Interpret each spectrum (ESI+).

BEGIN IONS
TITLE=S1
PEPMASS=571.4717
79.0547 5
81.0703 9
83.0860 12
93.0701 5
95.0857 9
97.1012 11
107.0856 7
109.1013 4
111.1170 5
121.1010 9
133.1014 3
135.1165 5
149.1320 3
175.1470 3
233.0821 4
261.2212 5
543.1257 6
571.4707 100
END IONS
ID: Ion formula probably C37H63O4+. Elutes at 402 s.
Assigned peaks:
- 79.0547 C6H7+
- 81.0703 C6H9+
- 83.0860 C6H11+
- 93.0701 C7H9+
- 95.0857 C7H11+
- 97.1012 C7H13+
- 107.0856 C8H11+
- 109.1013 C8H13+
- 111.1170 C8H15+
- 121.1010 C9H13+
- 133.1014 C10H13+
- 135.1165 C10H15+
- 149.1320 C11H17+
- 233.0821 C13H13O4+
- 261.2212 C18H29O+
- 571.4707 C37H63O4+ precursor

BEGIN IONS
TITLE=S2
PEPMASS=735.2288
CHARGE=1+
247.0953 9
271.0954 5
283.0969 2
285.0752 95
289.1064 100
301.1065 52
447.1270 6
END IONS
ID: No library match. Ranked ion formulas (unconfirmed): C38H39O15+ (84% of fragment height). Top candidate: [M+H]+ of C38H38O15. Under C38H39O15+: fragments: 447.1270 C22H23O10+, 301.1065 C17H17O5+, 289.1064 C16H17O5+, 285.0752 C16H13O5+, 271.0954 C16H15O4+. Elutes at 402 s.

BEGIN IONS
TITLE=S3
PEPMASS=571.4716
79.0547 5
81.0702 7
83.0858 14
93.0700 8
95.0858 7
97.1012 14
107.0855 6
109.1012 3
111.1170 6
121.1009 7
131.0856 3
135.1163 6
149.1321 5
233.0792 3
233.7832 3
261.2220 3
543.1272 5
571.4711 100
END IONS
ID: Ion formula probably C37H63O4+. Elutes at 403 s.
Assigned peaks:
- 79.0547 C6H7+
- 81.0702 C6H9+
- 83.0858 C6H11+
- 93.0700 C7H9+
- 95.0858 C7H11+
- 97.1012 C7H13+
- 107.0855 C8H11+
- 109.1012 C8H13+
- 111.1170 C8H15+
- 121.1009 C9H13+
- 131.0856 C10H11+
- 135.1163 C10H15+
- 149.1321 C11H17+
- 261.2220 C18H29O+
- 571.4711 C37H63O4+ precursor

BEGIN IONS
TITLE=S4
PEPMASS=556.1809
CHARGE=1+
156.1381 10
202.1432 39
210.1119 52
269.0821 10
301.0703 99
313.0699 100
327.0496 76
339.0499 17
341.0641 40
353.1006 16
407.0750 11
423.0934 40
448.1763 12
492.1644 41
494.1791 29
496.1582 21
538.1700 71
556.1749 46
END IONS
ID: Ion formula probably C28H30NO11+. This ion alone may not settle the call. Estimated probability 0.51. Elutes at 403 s.
Assigned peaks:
- 156.1381 C9H18NO+
- 202.1432 C10H20NO3+
- 210.1119 C11H16NO3+
- 269.0821 C16H13O4+
- 301.0703 C16H13O6+
- 313.0699 C17H13O6+
- 327.0496 C17H11O7+
- 339.0499 C18H11O7+
- 353.1006 C20H17O6+
- 407.0750 C22H15O8+ loss of C6H15NO3
- 423.0934 C19H19O11+ loss of C9H11N
- 448.1763 C26H26NO6+ loss of C2H4O5
- 492.1644 C27H26NO8+ loss of CH2O2 + H2O
- 496.1582 C26H26NO9+ loss of C2H4O2
- 538.1700 C28H28NO10+ loss of H2O

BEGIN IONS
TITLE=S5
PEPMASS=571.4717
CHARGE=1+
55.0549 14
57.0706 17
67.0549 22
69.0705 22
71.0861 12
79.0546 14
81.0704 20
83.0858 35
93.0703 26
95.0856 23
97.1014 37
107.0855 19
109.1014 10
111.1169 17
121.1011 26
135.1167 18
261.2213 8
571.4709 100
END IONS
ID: Ion formula probably C37H63O4+. Elutes at 404 s.
Assigned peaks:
- 55.0549 C4H7+
- 57.0706 C4H9+
- 67.0549 C5H7+
- 69.0705 C5H9+
- 71.0861 C5H11+
- 79.0546 C6H7+
- 81.0704 C6H9+
- 83.0858 C6H11+
- 93.0703 C7H9+
- 95.0856 C7H11+
- 97.1014 C7H13+
- 107.0855 C8H11+
- 109.1014 C8H13+
- 111.1169 C8H15+
- 121.1011 C9H13+
- 135.1167 C10H15+
- 261.2213 C18H29O+
- 571.4709 C37H63O4+ precursor

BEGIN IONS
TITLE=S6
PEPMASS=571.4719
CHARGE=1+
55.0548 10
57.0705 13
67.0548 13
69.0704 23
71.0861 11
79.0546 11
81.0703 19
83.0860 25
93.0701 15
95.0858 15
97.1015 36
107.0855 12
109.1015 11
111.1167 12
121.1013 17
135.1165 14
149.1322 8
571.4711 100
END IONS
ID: Ion formula probably C37H63O4+. Elutes at 405 s.
Assigned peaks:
- 55.0548 C4H7+
- 57.0705 C4H9+
- 67.0548 C5H7+
- 69.0704 C5H9+
- 71.0861 C5H11+
- 79.0546 C6H7+
- 81.0703 C6H9+
- 83.0860 C6H11+
- 93.0701 C7H9+
- 95.0858 C7H11+
- 97.1015 C7H13+
- 107.0855 C8H11+
- 109.1015 C8H13+
- 111.1167 C8H15+
- 121.1013 C9H13+
- 135.1165 C10H15+
- 149.1322 C11H17+
- 571.4711 C37H63O4+ precursor

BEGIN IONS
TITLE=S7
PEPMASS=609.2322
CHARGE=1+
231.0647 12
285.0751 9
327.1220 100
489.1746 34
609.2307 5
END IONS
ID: Ion formula probably C31H38NaO11+. This ion alone may not settle the call. Estimated probability 0.61. Elutes at 405 s.
Assigned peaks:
- 231.0647 C13H11O4+
- 609.2307 C31H38NaO11+ precursor

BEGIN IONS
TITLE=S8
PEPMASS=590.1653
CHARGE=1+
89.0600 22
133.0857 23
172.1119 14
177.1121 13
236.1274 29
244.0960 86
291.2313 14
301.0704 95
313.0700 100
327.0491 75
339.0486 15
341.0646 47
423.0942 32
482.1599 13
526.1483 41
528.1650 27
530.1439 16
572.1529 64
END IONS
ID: Ion formula probably C31H28NO11+. Estimated probability 0.51. Elutes at 405 s.
Assigned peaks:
- 89.0600 C4H9O2+
- 133.0857 C6H13O3+
- 172.1119 C12H14N+
- 236.1274 C13H18NO3+
- 244.0960 C14H14NO3+
- 301.0704 C16H13O6+
- 313.0700 C17H13O6+
- 327.0491 C17H11O7+
- 339.0486 C18H11O7+
- 341.0646 C18H13O7+
- 423.0942 C19H19O11+ loss of C12H9N
- 482.1599 C29H24NO6+ loss of C2H4O5
- 526.1483 C30H24NO8+ loss of CH2O2 + H2O
- 528.1650 C30H26NO8+ loss of CH2O3
- 530.1439 C29H24NO9+ loss of C2H4O2
- 572.1529 C31H26NO10+ loss of H2O

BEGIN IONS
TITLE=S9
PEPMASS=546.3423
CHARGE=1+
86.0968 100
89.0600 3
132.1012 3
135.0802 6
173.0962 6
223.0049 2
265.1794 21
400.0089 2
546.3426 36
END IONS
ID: Ion formula probably C31H48NO7+. Estimated probability 0.68. Elutes at 405 s.
Assigned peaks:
- 86.0968 C5H12N+
- 135.0802 C9H11O+
- 173.0962 C12H13O+
- 265.1794 C16H25O3+
- 546.3426 C31H48NO7+ precursor

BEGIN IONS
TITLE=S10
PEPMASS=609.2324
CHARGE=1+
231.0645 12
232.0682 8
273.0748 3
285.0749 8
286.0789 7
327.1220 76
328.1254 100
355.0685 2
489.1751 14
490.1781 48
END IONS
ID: Ion formula probably C31H38NaO11+. This ion alone may not settle the call. Estimated probability 0.53. Elutes at 406 s.
Assigned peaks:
- 231.0645 C13H11O4+
- 328.1254 C26H16+•

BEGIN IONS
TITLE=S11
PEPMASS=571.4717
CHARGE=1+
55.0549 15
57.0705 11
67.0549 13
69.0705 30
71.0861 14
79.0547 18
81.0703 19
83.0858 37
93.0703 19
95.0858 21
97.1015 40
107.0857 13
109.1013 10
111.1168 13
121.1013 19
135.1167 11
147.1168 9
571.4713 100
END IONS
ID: Ion formula probably C37H63O4+. Elutes at 406 s.
Assigned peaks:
- 55.0549 C4H7+
- 57.0705 C4H9+
- 67.0549 C5H7+
- 69.0705 C5H9+
- 71.0861 C5H11+
- 79.0547 C6H7+
- 81.0703 C6H9+
- 83.0858 C6H11+
- 93.0703 C7H9+
- 95.0858 C7H11+
- 97.1015 C7H13+
- 107.0857 C8H11+
- 109.1013 C8H13+
- 111.1168 C8H15+
- 121.1013 C9H13+
- 135.1167 C10H15+
- 147.1168 C11H15+
- 571.4713 C37H63O4+ precursor

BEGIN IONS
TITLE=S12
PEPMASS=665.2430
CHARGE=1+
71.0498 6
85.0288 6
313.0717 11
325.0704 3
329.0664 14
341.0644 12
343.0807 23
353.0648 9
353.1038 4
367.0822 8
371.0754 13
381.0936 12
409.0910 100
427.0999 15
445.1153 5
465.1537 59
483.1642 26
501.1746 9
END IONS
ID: Likely formula C32H40O15 ([M+H]+, ion C32H41O15+). Much of the strong signal is not assigned to this ion. Elutes at 406 s.

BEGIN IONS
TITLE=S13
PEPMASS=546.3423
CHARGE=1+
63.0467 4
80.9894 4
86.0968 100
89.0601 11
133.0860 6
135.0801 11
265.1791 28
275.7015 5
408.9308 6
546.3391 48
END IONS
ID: Ion formula probably C31H48NO7+. Estimated probability 0.68. Elutes at 407 s.
Assigned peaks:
- 86.0968 C5H12N+
- 135.0801 C9H11O+
- 265.1791 C16H25O3+
- 546.3391 C31H48NO7+ precursor

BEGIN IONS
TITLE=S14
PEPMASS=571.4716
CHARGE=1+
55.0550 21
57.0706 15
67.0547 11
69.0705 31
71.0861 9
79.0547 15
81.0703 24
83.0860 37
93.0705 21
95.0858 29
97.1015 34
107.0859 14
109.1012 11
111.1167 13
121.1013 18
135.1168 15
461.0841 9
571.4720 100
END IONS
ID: Ion formula probably C37H63O4+. Elutes at 407 s.
Assigned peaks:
- 55.0550 C4H7+
- 57.0706 C4H9+
- 67.0547 C5H7+
- 69.0705 C5H9+
- 71.0861 C5H11+
- 79.0547 C6H7+
- 81.0703 C6H9+
- 83.0860 C6H11+
- 93.0705 C7H9+
- 95.0858 C7H11+
- 97.1015 C7H13+
- 107.0859 C8H11+
- 109.1012 C8H13+
- 111.1167 C8H15+
- 121.1013 C9H13+
- 135.1168 C10H15+
- 571.4720 C37H63O4+ precursor

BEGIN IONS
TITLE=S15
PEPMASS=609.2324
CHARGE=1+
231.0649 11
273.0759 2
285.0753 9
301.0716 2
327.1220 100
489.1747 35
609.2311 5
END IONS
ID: Ion formula probably C31H38NaO11+. This ion alone may not settle the call. Estimated probability 0.63. Elutes at 407 s.
Assigned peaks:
- 231.0649 C13H11O4+
- 285.0753 C16H13O5+
- 609.2311 C31H38NaO11+ precursor

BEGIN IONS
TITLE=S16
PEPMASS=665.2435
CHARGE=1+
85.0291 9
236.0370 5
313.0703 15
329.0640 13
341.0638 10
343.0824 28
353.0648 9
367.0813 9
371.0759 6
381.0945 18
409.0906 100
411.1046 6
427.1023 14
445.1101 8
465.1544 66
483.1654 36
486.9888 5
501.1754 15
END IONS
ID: Ion formula probably C32H41O15+. This ion alone may not settle the call. Much of the strong signal is not assigned to this ion. Elutes at 407 s.

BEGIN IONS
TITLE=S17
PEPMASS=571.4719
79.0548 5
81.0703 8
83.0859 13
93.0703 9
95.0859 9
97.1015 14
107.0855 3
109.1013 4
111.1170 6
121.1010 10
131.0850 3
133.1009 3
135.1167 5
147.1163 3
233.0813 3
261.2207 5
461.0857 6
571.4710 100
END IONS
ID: Ion formula probably C37H63O4+. Elutes at 408 s.
Assigned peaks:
- 79.0548 C6H7+
- 81.0703 C6H9+
- 83.0859 C6H11+
- 93.0703 C7H9+
- 95.0859 C7H11+
- 97.1015 C7H13+
- 107.0855 C8H11+
- 109.1013 C8H13+
- 111.1170 C8H15+
- 121.1010 C9H13+
- 131.0850 C10H11+
- 133.1009 C10H13+
- 135.1167 C10H15+
- 147.1163 C11H15+
- 233.0813 C13H13O4+
- 261.2207 C18H29O+
- 571.4710 C37H63O4+ precursor

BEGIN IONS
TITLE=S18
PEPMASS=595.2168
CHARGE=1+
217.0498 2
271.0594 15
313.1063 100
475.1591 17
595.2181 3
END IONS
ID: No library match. Ranked ion formulas (unconfirmed): C32H35O11+ (100% of fragment height). Top candidate: [M+H]+ of C32H34O11. Under C32H35O11+: main product ions: 475.1591 C24H27O10+, 313.1063 C18H17O5+, 271.0594 C15H11O5+. Elutes at 408 s.

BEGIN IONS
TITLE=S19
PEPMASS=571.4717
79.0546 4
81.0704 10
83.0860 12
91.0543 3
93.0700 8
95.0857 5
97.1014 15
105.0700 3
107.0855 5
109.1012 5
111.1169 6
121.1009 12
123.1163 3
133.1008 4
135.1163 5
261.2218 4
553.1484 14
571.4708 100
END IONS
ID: Ion formula probably C37H63O4+. Elutes at 409 s.
Assigned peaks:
- 79.0546 C6H7+
- 81.0704 C6H9+
- 83.0860 C6H11+
- 91.0543 C7H7+
- 93.0700 C7H9+
- 95.0857 C7H11+
- 97.1014 C7H13+
- 105.0700 C8H9+
- 107.0855 C8H11+
- 109.1012 C8H13+
- 111.1169 C8H15+
- 121.1009 C9H13+
- 123.1163 C9H15+
- 133.1008 C10H13+
- 135.1163 C10H15+
- 261.2218 C18H29O+
- 571.4708 C37H63O4+ precursor

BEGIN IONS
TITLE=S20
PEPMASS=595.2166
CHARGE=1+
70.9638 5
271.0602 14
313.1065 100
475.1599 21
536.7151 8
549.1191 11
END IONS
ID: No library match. Ranked ion formulas (unconfirmed): C32H35O11+ (69% of fragment height). Elutes at 410 s.

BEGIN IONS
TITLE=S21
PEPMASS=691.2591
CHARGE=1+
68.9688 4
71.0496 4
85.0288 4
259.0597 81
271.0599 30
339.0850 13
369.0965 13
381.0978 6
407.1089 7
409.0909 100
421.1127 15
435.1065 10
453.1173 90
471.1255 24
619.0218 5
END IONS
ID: Ion formula probably C34H43O15+. Estimated probability 0.51. Elutes at 410 s.
Assigned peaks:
- 71.0496 C4H7O+
- 259.0597 C14H11O5+
- 271.0599 C15H11O5+
- 339.0850 C19H15O6+
- 369.0965 C20H17O7+
- 381.0978 C21H17O7+
- 409.0909 C22H17O8+
- 421.1127 C20H21O10+
- 453.1173 C24H21O9+

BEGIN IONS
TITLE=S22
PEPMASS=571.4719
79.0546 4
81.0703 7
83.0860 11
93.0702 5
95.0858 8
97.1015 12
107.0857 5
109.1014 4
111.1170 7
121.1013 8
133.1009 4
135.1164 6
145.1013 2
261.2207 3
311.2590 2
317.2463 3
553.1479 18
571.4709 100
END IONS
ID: The ion is C37H63O4+. Class: Glycerolipids. Estimated probability 0.95. Elutes at 410 s.
Assigned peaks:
- 79.0546 C6H7+
- 81.0703 C6H9+
- 83.0860 C6H11+
- 93.0702 C7H9+
- 95.0858 C7H11+
- 97.1015 C7H13+
- 107.0857 C8H11+
- 109.1014 C8H13+
- 111.1170 C8H15+
- 121.1013 C9H13+
- 133.1009 C10H13+
- 135.1164 C10H15+
- 145.1013 C11H13+
- 261.2207 C18H29O+
- 311.2590 C19H35O3+
- 317.2463 C21H33O2+
- 571.4709 C37H63O4+ precursor

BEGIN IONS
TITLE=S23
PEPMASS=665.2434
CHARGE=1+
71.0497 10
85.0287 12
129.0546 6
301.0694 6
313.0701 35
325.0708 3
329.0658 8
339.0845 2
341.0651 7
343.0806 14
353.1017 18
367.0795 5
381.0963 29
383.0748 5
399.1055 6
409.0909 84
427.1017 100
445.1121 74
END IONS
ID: Likely formula C32H40O15 ([M+H]+, ion C32H41O15+). Estimated probability 0.72. Elutes at 410 s.
Assigned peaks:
- 71.0497 C4H7O+
- 85.0287 C4H5O2+
- 129.0546 C6H9O3+
- 301.0694 C16H13O6+
- 313.0701 C17H13O6+
- 329.0658 C17H13O7+
- 341.0651 C18H13O7+
- 343.0806 C18H15O7+
- 353.1017 C20H17O6+
- 381.0963 C21H17O7+
- 383.0748 C20H15O8+
- 427.1017 C22H19O9+
- 445.1121 C22H21O10+

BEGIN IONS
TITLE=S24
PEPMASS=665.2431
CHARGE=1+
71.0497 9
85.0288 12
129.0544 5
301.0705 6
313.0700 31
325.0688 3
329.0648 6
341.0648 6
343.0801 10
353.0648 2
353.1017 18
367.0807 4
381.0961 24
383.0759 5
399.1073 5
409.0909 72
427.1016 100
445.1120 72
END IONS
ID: Likely formula C32H40O15 ([M+H]+, ion C32H41O15+). Estimated probability 0.79. Elutes at 411 s.
Assigned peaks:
- 71.0497 C4H7O+
- 85.0288 C4H5O2+
- 129.0544 C6H9O3+
- 301.0705 C16H13O6+
- 313.0700 C17H13O6+
- 329.0648 C17H13O7+
- 341.0648 C18H13O7+
- 343.0801 C18H15O7+
- 353.1017 C20H17O6+
- 367.0807 C20H15O7+
- 381.0961 C21H17O7+
- 383.0759 C20H15O8+
- 399.1073 C21H19O8+
- 427.1016 C22H19O9+
- 445.1120 C22H21O10+

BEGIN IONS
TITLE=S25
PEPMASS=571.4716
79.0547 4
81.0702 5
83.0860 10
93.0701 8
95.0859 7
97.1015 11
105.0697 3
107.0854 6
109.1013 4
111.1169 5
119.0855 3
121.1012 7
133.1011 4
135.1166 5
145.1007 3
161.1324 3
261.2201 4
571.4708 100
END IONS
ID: Ion formula probably C37H63O4+. Elutes at 411 s.
Assigned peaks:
- 79.0547 C6H7+
- 81.0702 C6H9+
- 83.0860 C6H11+
- 93.0701 C7H9+
- 95.0859 C7H11+
- 97.1015 C7H13+
- 105.0697 C8H9+
- 107.0854 C8H11+
- 109.1013 C8H13+
- 111.1169 C8H15+
- 119.0855 C9H11+
- 121.1012 C9H13+
- 133.1011 C10H13+
- 135.1166 C10H15+
- 145.1007 C11H13+
- 161.1324 C12H17+
- 571.4708 C37H63O4+ precursor

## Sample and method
Organism or sample type: Senna alexandrina
MS platform: Orbitrap Fusion
Setting: botanical garden, adult live plants
Material: flower
Title: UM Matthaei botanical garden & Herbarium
Tags: Plant peptides
Accession: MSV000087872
